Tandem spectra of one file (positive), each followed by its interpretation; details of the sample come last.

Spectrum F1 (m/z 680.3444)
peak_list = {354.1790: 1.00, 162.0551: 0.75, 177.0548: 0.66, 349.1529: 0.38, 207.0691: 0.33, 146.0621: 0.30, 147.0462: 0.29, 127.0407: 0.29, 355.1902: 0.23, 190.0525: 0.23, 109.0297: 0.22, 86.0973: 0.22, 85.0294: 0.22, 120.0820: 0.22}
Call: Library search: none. No confident formula. Small ions: 86.0973 C5H12N+. Observed at 3.0 min.

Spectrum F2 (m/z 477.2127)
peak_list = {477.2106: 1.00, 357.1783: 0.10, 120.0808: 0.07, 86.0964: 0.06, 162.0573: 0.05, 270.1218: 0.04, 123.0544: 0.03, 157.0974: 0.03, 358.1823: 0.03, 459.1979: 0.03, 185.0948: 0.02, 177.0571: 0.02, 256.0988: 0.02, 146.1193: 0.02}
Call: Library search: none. No confident formula. Small ions: 120.0808 C8H10N+, 86.0964 C5H12N+. Observed at 3.0 min.

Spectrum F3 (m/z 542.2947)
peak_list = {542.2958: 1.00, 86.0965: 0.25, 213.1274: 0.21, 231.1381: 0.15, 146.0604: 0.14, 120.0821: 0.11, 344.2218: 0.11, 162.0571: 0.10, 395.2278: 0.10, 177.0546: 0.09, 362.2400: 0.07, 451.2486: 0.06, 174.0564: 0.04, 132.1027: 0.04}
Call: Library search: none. No confident formula. Small ions: 132.1027 C6H14NO2+, 86.0965 C5H12N+. Observed at 3.0 min.

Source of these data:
Organism or sample type: Zea mays
Mass spectrometer: Q-Exactive
Preparation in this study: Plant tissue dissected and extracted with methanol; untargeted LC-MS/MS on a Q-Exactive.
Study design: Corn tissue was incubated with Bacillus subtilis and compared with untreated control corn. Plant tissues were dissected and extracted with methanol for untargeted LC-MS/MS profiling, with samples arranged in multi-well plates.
Material: corn plant tissue
Treatment: untreated control
Extract: methanol
Study: Corn-Bacillus Interaction V
Accession: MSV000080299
